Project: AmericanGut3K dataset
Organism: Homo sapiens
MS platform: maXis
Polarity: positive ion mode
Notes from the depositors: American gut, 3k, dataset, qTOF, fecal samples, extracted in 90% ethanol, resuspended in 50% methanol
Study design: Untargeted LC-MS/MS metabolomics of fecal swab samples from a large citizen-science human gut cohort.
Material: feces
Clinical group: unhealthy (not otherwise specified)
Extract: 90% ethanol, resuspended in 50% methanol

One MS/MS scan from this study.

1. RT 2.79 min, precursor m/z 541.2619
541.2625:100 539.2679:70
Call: Ion formula probably C22H46KO12+. Another ion of the same compound would help confirm this.
